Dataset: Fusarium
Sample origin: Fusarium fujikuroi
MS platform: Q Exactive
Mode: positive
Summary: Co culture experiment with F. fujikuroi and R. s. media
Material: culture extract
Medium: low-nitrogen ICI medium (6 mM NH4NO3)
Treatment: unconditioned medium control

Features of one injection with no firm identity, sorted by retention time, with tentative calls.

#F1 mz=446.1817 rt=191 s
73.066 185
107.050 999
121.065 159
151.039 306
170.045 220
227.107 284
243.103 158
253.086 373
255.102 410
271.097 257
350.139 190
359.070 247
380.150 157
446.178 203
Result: Candidate ion formulas, none certain: C23H28NO8+, score 0.46. Losses from the precursor: C8H13NO5 to 243.103. Fragments with one fitting formula: 107.050 C7H7O+.

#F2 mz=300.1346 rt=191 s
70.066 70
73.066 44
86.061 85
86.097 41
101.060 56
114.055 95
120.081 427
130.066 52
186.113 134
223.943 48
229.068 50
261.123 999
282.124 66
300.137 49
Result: [M+H]+ of C16H17N3O3; a weak lead is O=C1C2CC3(O)c4ccccc4NC3N2C(=O)C2CCCN12 or something close to it. Estimated probability 0.50.
Fragment ions: 300.137 C16H18N3O3+ precursor; 282.124 C16H16N3O2+ (H2O lost); 261.123 C14H17N2O3+ (C2HN lost); 130.066 C9H8N+ (C7H10N2O3 lost); 120.081 C8H10N+ (C8H8N2O3 lost); 114.055 C5H8NO2+ (C11H10N2O lost); 101.060 C5H9O2+ (C11H9N3O lost); 86.097 C5H12N+; 86.061 C4H8NO+; 73.066 C4H9O+; 70.066 C4H8N+
Possible structures for C16H17N3O3 [M+H]+ (probability): O=C1C2CC3(O)c4ccccc4NC3N2C(=O)C2CCCN12 0.31; not listed 0.69

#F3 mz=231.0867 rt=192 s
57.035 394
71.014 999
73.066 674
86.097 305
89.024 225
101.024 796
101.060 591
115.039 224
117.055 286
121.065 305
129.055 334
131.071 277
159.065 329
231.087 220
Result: Fragments with one fitting formula: 131.071 C6H11O3+, 129.055 C6H9O3+, 121.065 C8H9O+, 117.055 C5H9O3+, 115.039 C5H7O3+, 101.060 C5H9O2+, 101.024 C4H5O3+, 89.024 C3H5O3+, 73.066 C4H9O+, 71.014 C3H3O2+.

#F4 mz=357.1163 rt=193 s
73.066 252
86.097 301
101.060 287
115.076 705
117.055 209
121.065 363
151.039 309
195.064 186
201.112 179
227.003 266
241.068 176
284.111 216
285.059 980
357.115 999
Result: Losses from the precursor: C6H10O5 to 195.064. Fragments with one fitting formula: 121.065 C8H9O+, 117.055 C5H9O3+, 115.076 C6H11O2+, 101.060 C5H9O2+, 86.097 C5H12N+, 73.066 C4H9O+.

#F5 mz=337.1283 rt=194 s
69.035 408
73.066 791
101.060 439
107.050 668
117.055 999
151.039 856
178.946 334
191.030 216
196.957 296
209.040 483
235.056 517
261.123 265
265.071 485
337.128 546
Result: Candidate ion formulas, none certain: C17H21O7+, score 0.67. Top candidate: [M+H]+ of C17H20O7. If C17H21O7+: peaks explained: 265.071 C13H13O6+, 151.039 C8H7O3+, 117.055 C5H9O3+, 107.050 C7H7O+, 101.060 C5H9O2+, 73.066 C4H9O+, 69.035 C4H5O+.

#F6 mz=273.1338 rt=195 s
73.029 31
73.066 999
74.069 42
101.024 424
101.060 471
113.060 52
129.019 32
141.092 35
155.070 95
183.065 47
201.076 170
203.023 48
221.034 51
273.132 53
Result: Candidate ion formulas, none certain: C13H21O6+, score 0.65. Top candidate: [M+H]+ of C13H20O6. If C13H21O6+: fragment formulas: 201.076 C9H13O5+, 183.065 C9H11O4+, 155.070 C8H11O3+, 113.060 C6H9O2+, 101.060 C5H9O2+, 101.024 C4H5O3+, 73.066 C4H9O+.

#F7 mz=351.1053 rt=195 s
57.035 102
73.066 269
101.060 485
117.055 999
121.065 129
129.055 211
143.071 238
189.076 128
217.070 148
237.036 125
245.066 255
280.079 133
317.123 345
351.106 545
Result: Ion formula probably C15H20NaO8+. This scan alone may not settle the call. Estimated probability 0.70.
Fragment ions: 351.106 C15H20NaO8+ precursor; 245.066 C10H13O7+ (C5H7NaO lost); 189.076 C8H13O5+ (C7H7NaO3 lost); 143.071 C7H11O3+; 129.055 C6H9O3+; 121.065 C8H9O+; 117.055 C5H9O3+; 101.060 C5H9O2+; 73.066 C4H9O+; 57.035 C3H5O+

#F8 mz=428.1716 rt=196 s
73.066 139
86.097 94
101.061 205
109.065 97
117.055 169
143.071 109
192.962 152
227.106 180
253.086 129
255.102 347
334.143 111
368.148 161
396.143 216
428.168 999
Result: Fragments with one fitting formula: 143.071 C7H11O3+, 117.055 C5H9O3+, 109.065 C7H9O+, 101.061 C5H9O2+, 86.097 C5H12N+, 73.066 C4H9O+.

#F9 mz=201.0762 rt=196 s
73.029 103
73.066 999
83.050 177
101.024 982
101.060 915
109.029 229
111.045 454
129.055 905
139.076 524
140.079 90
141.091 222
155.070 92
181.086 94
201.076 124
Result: Ion formula probably C9H13O5+. Estimated probability 0.82.
Fragment ions: 201.076 C9H13O5+ precursor; 155.070 C8H11O3+ (CH2O2 lost); 139.076 C8H11O2+ (CH2O3 lost); 129.055 C6H9O3+ (C3H4O2 lost); 111.045 C6H7O2+ (C3H6O3 lost); 109.029 C6H5O2+ (C3H8O3 lost); 101.060 C5H9O2+ (C4H4O3 lost); 101.024 C4H5O3+ (C5H8O2 lost); 83.050 C5H7O+ (C4H6O4 lost); 73.066 C4H9O+ (C5H4O4 lost); 73.029 C3H5O2+ (C6H8O3 lost)

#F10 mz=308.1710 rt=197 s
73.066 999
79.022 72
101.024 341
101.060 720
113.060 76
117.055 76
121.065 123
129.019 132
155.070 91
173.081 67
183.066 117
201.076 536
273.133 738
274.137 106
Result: Ion formula probably C13H26NO7+. Estimated probability 0.65.
Fragment ions: 273.133 C13H21O6+ (H2O + NH3 lost); 173.081 C8H13O4+ (C5H13NO3 lost); 155.070 C8H11O3+ (C5H15NO4 lost); 129.019 C5H5O4+ (C8H21NO3 lost); 121.065 C8H9O+ (C5H17NO6 lost); 117.055 C5H9O3+ (C8H17NO4 lost); 113.060 C6H9O2+ (C7H17NO5 lost); 101.060 C5H9O2+; 101.024 C4H5O3+; 73.066 C4H9O+

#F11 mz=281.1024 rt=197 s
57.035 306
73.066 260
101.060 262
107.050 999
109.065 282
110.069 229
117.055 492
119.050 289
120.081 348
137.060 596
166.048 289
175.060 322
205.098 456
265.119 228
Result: Losses from the precursor: C6H10O5 to 119.050. Fragments with one fitting formula: 120.081 C8H10N+, 117.055 C5H9O3+, 109.065 C7H9O+, 107.050 C7H7O+, 101.060 C5H9O2+.

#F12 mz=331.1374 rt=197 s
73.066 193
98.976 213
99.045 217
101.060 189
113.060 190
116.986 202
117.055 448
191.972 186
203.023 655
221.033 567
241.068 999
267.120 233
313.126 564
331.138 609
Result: Fragments with one fitting formula: 117.055 C5H9O3+, 113.060 C6H9O2+, 101.060 C5H9O2+, 99.045 C5H7O2+, 73.066 C4H9O+.

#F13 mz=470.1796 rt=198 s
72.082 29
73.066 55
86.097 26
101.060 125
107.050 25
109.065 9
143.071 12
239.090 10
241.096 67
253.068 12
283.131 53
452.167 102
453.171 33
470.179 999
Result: Candidate ion formulas, none certain: C23H29NNaO8+, score 0.22. Fragments with one fitting formula: 143.071 C7H11O3+, 109.065 C7H9O+, 107.050 C7H7O+, 101.060 C5H9O2+, 86.097 C5H12N+, 73.066 C4H9O+, 72.082 C4H10N+.

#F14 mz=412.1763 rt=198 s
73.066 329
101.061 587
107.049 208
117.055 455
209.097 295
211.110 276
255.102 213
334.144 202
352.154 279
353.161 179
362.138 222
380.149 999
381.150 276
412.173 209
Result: Candidate ion formulas, none certain: C23H26NO6+, score 0.34. Losses from the precursor: C8H13NO5 to 209.097. Fragments with one fitting formula: 117.055 C5H9O3+, 107.049 C7H7O+, 101.061 C5H9O2+, 73.066 C4H9O+.

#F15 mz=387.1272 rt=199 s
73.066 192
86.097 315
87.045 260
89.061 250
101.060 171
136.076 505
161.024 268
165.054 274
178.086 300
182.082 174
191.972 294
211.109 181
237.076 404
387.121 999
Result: Fragments with one fitting formula: 101.060 C5H9O2+, 89.061 C4H9O2+, 87.045 C4H7O2+, 86.097 C5H12N+, 73.066 C4H9O+.

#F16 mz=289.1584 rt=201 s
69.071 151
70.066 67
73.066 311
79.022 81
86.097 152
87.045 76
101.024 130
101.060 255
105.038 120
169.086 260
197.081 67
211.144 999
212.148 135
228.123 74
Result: Candidate ion formulas, none certain: C13H25N2O3S+, score 0.32. Fragments with one fitting formula: 101.060 C5H9O2+, 101.024 C4H5O3+, 87.045 C4H7O2+, 86.097 C5H12N+, 73.066 C4H9O+, 69.071 C5H9+.

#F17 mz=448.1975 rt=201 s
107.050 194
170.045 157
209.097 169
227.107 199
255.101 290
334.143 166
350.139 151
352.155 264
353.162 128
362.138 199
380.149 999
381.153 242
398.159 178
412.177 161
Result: Reads as calcium adduct ion (CaC17H34N3O8+). Estimated probability 0.54.

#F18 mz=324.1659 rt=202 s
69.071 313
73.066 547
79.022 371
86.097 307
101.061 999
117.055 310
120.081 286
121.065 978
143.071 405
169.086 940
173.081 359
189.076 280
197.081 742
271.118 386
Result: Candidate ion formulas, none certain: C13H26NO8+, score 0.57. If C13H26NO8+: assigned ions: 271.118 C13H19O6+, 197.081 C10H13O4+, 189.076 C8H13O5+, 173.081 C8H13O4+, 169.086 C9H13O3+, 143.071 C7H11O3+, 121.065 C8H9O+, 117.055 C5H9O3+, 101.061 C5H9O2+, 73.066 C4H9O+, 69.071 C5H9+.

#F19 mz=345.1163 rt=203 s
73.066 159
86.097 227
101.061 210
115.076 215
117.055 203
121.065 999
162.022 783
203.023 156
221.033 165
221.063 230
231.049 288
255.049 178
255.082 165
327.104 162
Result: Fragments with one fitting formula: 121.065 C8H9O+, 117.055 C5H9O3+, 115.076 C6H11O2+, 101.061 C5H9O2+, 86.097 C5H12N+, 73.066 C4H9O+.

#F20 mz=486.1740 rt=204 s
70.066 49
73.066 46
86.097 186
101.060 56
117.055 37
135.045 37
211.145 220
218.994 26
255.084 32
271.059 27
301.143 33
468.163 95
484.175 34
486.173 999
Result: Fragments with one fitting formula: 117.055 C5H9O3+, 101.060 C5H9O2+, 86.097 C5H12N+, 73.066 C4H9O+, 70.066 C4H8N+.

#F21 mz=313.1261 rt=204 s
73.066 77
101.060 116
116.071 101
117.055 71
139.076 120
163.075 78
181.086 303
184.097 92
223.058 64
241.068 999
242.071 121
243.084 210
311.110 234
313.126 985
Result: Fragments with one fitting formula: 117.055 C5H9O3+, 116.071 C5H10NO2+, 101.060 C5H9O2+, 73.066 C4H9O+.

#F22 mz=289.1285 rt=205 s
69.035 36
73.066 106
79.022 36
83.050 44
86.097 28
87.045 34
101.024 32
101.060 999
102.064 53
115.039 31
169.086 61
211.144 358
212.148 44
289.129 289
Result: Fragments with one fitting formula: 101.060 C5H9O2+, 73.066 C4H9O+.

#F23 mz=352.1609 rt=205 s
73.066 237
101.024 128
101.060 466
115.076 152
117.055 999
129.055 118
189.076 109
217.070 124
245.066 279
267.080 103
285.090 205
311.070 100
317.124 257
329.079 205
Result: Candidate ion formulas, none certain: C14H26NO9+, score 0.40. Fragments with one fitting formula: 129.055 C6H9O3+, 117.055 C5H9O3+, 115.076 C6H11O2+, 101.060 C5H9O2+, 101.024 C4H5O3+, 73.066 C4H9O+.

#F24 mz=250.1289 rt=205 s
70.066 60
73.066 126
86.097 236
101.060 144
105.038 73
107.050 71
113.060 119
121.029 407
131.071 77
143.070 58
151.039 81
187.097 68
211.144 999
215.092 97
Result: Ion formula probably C10H20NO6+. This scan alone may not settle the call. Estimated probability 0.59.
Fragment ions: 215.092 C10H15O5+ (H2O + NH3 lost); 187.097 C9H15O4+ (CH5NO2 lost); 151.039 C8H7O3+ (C2H13NO3 lost); 143.070 C7H11O3+ (C3H9NO3 lost); 131.071 C6H11O3+ (C4H9NO3 lost); 121.029 C7H5O2+ (C3H15NO4 lost); 113.060 C6H9O2+ (C4H11NO4 lost); 107.050 C7H7O+ (C3H13NO5 lost); 101.060 C5H9O2+ (C5H11NO4 lost); 73.066 C4H9O+ (C6H11NO5 lost)

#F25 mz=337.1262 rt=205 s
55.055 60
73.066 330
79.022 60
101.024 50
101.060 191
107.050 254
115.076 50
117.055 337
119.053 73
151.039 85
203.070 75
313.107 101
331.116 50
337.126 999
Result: Fragments with one fitting formula: 117.055 C5H9O3+, 107.050 C7H7O+, 101.060 C5H9O2+, 101.024 C4H5O3+, 73.066 C4H9O+.

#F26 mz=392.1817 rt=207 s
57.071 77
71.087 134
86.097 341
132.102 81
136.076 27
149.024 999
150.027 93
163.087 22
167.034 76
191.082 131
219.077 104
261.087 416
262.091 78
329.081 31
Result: Ion C19H26N3O6+, likely [M+H]+ of C19H25N3O6; structure open. Estimated probability 0.87.
Fragment ions: 261.087 C13H13N2O4+ (C6H13NO2 lost); 219.077 C11H11N2O3+ (C8H15NO3 lost); 191.082 C10H11N2O2+; 167.034 C8H7O4+; 149.024 C8H5O3+; 132.102 C6H14NO2+; 86.097 C5H12N+; 71.087 C5H11+; 57.071 C4H9+

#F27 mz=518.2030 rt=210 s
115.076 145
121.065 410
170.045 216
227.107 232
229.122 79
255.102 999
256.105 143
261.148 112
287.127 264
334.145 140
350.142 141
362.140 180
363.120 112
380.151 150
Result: Fragments with one fitting formula: 121.065 C8H9O+, 115.076 C6H11O2+.

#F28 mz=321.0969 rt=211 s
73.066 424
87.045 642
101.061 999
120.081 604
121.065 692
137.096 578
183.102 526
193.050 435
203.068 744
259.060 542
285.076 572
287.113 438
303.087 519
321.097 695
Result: Losses from the precursor: H2O to 303.087, 2 H2O to 285.076. Fragments with one fitting formula: 137.096 C9H13O+, 121.065 C8H9O+, 120.081 C8H10N+, 101.061 C5H9O2+, 87.045 C4H7O2+.

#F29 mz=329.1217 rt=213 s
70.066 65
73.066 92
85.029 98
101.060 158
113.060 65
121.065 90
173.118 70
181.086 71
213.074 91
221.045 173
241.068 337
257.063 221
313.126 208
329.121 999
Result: Fragments with one fitting formula: 121.065 C8H9O+, 113.060 C6H9O2+, 101.060 C5H9O2+, 85.029 C4H5O2+, 73.066 C4H9O+.
